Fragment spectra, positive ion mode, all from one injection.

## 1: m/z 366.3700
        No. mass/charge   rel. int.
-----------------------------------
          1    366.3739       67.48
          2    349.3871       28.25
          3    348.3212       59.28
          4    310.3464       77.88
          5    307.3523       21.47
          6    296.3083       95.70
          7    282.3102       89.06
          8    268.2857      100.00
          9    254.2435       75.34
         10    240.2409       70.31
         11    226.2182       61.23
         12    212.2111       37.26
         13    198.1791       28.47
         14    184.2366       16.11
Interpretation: The ion is C24H48NO+. A better scan would help confirm this. Much of the strong signal is not assigned to this ion. Retention time: 28.5 min.

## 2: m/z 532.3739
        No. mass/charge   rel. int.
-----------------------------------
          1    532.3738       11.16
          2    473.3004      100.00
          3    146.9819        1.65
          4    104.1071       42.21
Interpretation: Likely the lipid PC O-18:0 (C26H56NO6P, [M+Na]+). Retention time: 26.6 min.
Peaks:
532.3738 C26H56NNaO6P+ (precursor)
473.3004 C23H47NaO6P+
104.1071 C5H14NO+

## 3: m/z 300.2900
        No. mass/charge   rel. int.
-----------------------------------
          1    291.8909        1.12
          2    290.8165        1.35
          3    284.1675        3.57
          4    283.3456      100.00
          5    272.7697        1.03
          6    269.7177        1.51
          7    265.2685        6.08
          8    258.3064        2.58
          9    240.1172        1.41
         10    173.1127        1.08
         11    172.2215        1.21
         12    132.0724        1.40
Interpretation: The ion is C18H38NO2+. Much of the strong signal is not assigned to this ion. Retention time: 27.8 min.

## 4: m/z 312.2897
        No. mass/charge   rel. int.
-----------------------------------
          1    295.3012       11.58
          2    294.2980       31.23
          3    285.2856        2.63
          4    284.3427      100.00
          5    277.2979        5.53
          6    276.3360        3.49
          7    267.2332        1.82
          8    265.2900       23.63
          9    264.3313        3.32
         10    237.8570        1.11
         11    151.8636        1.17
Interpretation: Tentative composition C19H38NO2+. Much of the strong signal is not assigned to this ion. Retention time: 27.8 min.

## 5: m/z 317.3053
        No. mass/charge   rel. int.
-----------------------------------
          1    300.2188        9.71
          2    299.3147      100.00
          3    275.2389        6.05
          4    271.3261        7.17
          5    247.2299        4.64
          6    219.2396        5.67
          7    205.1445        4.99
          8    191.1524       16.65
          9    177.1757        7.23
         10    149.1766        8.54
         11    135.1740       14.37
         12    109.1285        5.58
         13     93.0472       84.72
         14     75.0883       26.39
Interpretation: The ion is C19H41O3+. A better scan would help confirm this. Much of the strong signal is not assigned to this ion. Retention time: 28.5 min.

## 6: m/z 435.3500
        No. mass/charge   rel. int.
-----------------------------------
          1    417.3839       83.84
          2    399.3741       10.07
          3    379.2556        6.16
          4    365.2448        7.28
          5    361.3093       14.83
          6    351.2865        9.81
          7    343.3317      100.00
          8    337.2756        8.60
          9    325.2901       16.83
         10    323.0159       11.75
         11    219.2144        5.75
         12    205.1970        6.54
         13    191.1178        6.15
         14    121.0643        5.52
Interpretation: The ion is C27H47O4+. A better scan would help confirm this. Much of the strong signal is not assigned to this ion. Retention time: 29.6 min.

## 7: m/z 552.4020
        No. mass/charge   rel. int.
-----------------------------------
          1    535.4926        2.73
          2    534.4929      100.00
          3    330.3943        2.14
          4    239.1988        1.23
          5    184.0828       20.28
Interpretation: Tentative composition C28H59NO7P+. Much of the strong signal is not assigned to this ion. Retention time: 29.7 min.

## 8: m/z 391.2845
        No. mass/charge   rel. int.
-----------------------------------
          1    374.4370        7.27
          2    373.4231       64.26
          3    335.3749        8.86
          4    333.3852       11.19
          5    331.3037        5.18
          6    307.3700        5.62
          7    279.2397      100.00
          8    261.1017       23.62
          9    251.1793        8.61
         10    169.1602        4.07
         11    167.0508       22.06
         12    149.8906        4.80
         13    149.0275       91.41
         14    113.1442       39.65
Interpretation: Tentative composition C24H39O4+. Much of the strong signal is not assigned to this ion. Retention time: 26.9 min.

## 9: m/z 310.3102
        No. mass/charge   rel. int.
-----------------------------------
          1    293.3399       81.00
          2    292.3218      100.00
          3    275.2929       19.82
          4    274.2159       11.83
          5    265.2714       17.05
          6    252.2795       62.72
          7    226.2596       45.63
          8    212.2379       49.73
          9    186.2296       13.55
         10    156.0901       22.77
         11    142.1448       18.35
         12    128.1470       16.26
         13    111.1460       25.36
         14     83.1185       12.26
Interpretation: Tentative composition C20H40NO+. Retention time: 29.4 min.

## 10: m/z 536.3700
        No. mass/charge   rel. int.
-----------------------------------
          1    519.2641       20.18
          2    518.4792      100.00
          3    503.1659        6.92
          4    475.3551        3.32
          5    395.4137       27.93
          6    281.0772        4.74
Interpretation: Tentative composition C27H55NO7P+. Much of the strong signal is not assigned to this ion. Retention time: 29.9 min.

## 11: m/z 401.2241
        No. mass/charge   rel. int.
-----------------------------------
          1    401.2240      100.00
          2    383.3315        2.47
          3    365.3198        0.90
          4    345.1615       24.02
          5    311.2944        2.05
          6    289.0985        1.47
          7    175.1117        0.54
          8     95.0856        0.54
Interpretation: Ranked ion formulas (unconfirmed): C23H33N2O2S+, score 0.10. Precursor loses C4H8 to 345.1615. Retention time: 29.4 min.

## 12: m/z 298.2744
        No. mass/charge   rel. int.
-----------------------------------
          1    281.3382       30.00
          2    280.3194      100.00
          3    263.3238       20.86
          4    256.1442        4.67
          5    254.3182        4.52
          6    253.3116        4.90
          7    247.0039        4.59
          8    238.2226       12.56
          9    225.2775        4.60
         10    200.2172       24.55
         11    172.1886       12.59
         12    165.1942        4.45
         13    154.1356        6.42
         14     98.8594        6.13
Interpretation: Tentative composition C18H36NO2+. Much of the strong signal is not assigned to this ion. Retention time: 27.1 min.

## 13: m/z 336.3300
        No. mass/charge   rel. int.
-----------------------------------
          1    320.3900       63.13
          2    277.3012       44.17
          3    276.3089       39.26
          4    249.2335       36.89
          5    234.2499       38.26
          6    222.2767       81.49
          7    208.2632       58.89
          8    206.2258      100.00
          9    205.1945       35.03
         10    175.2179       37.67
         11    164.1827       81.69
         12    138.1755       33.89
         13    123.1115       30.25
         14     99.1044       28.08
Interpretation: Precursor loses C2H4O2 to 276.3089. Retention time: 27.6 min.

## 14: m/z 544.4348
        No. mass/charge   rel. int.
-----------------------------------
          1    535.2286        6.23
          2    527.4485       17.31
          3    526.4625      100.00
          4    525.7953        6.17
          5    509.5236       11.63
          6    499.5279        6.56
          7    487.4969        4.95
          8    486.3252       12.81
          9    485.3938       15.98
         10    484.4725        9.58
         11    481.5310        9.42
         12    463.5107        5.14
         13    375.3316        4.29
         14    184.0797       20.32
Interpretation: Tentative composition C34H58NO4+. A better scan would help confirm this. Much of the strong signal is not assigned to this ion. Retention time: 28.6 min.

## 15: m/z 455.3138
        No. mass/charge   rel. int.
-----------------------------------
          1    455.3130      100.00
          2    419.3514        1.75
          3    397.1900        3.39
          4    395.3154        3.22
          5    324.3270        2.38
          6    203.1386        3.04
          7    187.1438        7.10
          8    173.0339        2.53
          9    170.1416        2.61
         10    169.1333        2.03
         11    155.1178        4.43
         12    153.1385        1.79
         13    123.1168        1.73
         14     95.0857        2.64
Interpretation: Fragments with one fitting formula: 153.1385 C9H17N2+, 123.1168 C9H15+, 95.0857 C7H11+. Retention time: 26.8 min.

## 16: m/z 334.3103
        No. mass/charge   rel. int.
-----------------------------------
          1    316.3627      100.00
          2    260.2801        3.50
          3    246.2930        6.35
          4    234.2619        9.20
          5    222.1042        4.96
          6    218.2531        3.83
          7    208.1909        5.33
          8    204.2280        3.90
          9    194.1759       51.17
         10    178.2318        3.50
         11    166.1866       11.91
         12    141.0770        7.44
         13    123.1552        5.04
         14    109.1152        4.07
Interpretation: The ion is C22H40NO+. A better scan would help confirm this. Much of the strong signal is not assigned to this ion. Retention time: 27.3 min.

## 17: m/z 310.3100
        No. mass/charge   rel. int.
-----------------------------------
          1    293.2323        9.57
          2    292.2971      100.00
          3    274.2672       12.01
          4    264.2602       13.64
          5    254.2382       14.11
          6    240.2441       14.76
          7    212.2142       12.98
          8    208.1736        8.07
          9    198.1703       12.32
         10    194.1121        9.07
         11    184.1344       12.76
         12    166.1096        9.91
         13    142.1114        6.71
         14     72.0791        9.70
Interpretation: Tentative composition C20H40NO+. Retention time: 26.2 min.

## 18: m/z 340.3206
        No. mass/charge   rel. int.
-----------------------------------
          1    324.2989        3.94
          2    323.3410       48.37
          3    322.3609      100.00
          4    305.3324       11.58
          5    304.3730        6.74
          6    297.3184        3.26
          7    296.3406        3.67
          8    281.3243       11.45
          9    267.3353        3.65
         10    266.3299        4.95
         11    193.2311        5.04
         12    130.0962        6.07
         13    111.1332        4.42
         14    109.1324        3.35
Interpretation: Tentative composition C21H42NO2+. Retention time: 27.5 min.

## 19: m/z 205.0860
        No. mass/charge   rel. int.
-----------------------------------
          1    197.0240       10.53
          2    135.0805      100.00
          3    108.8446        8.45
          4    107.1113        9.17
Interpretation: C12H13O3+; most likely C12H12O3 as [M+H]+. No structure assigned. Retention time: 26.5 min.
Peaks:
135.0805 C9H11O+

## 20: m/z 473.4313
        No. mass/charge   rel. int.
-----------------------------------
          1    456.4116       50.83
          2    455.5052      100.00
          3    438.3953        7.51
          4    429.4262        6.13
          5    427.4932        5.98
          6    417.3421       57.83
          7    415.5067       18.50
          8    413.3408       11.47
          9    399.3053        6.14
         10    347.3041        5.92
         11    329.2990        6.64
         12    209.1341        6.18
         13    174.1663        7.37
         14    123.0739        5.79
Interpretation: Tentative composition C27H57N2O4+. Retention time: 27.7 min.

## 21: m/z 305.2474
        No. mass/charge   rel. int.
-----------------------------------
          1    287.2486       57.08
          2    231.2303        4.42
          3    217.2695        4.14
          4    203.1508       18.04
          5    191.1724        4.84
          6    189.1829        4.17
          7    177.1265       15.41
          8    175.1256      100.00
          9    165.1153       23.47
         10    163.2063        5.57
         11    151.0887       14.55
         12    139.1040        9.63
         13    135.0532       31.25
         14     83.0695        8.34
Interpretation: Tentative composition C20H33O2+. A better scan would help confirm this. Much of the strong signal is not assigned to this ion. Retention time: 26.3 min.

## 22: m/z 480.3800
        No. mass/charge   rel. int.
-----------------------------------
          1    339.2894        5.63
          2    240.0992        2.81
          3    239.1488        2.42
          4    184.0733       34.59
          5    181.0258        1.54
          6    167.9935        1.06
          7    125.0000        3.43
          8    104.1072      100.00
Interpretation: Tentatively 2-hydroxyicosyl 2-(trimethylazaniumyl)ethyl phosphate, CCCCCCCCCCCCCCCCCCC(O)COP(=O)([O-])OCC[N+](C)(C)C or a related isomer (C25H54NO5P, [M+H]+). Retention time: 25.9 min.
Peaks:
184.0733 C5H15NO4P+
104.1072 C5H14NO+
Ranked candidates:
2-hydroxyicosyl 2-(trimethylazaniumyl)ethyl phosphate, CCCCCCCCCCCCCCCCCCC(O)COP(=O)([O-])OCC[N+](C)(C)C as [M+H]+, p=0.38
CCCCCCCCCCCCCCCCOCC(CP(=O)(O)OCC[N+](C)(C)C)OC as [M+H]+, p=0.06
CCCCCCCCCCCCCCCCCC(CO)COP(=O)(O)OCC[N+](C)(C)C as [M+H]+, p=0.05
CC(C)CCCCCCCCCCCCCCC(CO)COP(=O)(O)OCC[N+](C)(C)C as [M+H]+, p=0.03
CCCCCCCCCCCCCCCCCC(COP(=O)([O-])OCC[N+](C)(C)C)OC as [M+H]+ (in silico), p=0.03
not listed, p=0.45

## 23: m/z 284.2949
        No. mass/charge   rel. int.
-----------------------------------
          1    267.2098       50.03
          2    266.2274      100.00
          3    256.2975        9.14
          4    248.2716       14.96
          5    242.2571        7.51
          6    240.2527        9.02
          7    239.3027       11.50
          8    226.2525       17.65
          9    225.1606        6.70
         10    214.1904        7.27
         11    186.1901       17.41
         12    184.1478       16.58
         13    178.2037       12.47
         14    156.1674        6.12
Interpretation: The ion is C18H38NO+. Retention time: 27.2 min.

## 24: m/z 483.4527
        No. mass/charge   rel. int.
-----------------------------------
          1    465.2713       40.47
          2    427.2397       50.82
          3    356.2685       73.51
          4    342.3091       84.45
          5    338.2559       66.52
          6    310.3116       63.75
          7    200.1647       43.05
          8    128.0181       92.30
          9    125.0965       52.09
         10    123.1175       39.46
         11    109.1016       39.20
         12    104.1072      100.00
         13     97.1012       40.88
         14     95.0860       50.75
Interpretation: Fragments with one fitting formula: 123.1175 C9H15+, 109.1016 C8H13+, 104.1072 C5H14NO+, 97.1012 C7H13+, 95.0860 C7H11+. Retention time: 28.9 min.

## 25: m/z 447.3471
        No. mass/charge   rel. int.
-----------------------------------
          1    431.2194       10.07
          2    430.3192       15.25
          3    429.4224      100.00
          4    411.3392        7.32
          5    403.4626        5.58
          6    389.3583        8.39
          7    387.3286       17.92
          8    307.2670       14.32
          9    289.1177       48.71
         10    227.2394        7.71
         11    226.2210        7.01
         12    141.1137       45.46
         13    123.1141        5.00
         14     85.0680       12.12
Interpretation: Precursor loses NH3 to 430.3192, C2H4O2 to 387.3286. Retention time: 28.1 min.

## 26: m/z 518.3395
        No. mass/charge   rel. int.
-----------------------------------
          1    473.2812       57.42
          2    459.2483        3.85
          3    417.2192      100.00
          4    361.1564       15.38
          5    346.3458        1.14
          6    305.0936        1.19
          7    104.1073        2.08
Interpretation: Ranked ion formulas (unconfirmed): C29H48N3O3S+, score 0.15. Precursor loses C2H7N to 473.2812. Retention time: 28.5 min.

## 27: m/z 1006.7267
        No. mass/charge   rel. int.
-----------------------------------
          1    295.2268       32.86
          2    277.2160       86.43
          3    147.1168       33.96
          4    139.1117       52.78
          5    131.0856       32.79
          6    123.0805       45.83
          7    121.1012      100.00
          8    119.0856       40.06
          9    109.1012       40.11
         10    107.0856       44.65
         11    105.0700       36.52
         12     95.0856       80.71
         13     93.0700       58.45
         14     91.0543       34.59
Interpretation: Fragments with one fitting formula: 147.1168 C11H15+, 131.0856 C10H11+, 121.1012 C9H13+, 119.0856 C9H11+, 109.1012 C8H13+, 107.0856 C8H11+, 105.0700 C8H9+, 95.0856 C7H11+, 93.0700 C7H9+, 91.0543 C7H7+. Retention time: 26.4 min.

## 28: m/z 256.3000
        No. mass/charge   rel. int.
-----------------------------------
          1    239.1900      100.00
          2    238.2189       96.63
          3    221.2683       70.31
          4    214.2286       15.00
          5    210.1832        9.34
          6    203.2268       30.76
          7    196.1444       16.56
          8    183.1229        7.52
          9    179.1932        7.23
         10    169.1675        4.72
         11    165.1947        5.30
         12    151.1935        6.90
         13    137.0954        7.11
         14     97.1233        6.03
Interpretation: Tentative composition C17H38N+. Much of the strong signal is not assigned to this ion. Retention time: 27.3 min.

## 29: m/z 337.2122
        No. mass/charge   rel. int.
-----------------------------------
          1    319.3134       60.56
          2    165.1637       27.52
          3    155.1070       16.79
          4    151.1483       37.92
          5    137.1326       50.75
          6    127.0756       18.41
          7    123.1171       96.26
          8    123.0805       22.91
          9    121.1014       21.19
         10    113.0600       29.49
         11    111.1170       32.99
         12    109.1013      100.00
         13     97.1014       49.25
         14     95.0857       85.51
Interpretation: Ranked ion formulas (unconfirmed): C18H29N2O4+, score 0.31. Fragments with one fitting formula: 165.1637 C12H21+, 151.1483 C11H19+, 137.1326 C10H17+, 123.1171 C9H15+, 121.1014 C9H13+, 111.1170 C8H15+, 109.1013 C8H13+, 97.1014 C7H13+, 95.0857 C7H11+. Retention time: 30.0 min.

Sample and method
Source: Mus musculus; MERS coronavirus
Mass spectrometer: LTQ Orbitrap Velos
Study design: Lipidomics of lungs from hDPP4 transgenic mice infected with mouse-adapted icMERS-CoV at two doses, compared with mock-infected controls, sampled on days 2, 4 and 7. The study is part of a multi-omics compendium of host responses to viral infection.
This injection: material: lung; strain: C57BL/6J-hDPP4; time: day 7; dose: 5x10^6 pfu; method: lipidomics LC-MS/MS positive mode, LTQ Orbitrap Velos, HSS T3; treatment: icMERS-CoV MA1 infection, 5x10^6 pfu
Study: Mouse lung lipidome response to an icMERS coronavirus MM001
Keywords: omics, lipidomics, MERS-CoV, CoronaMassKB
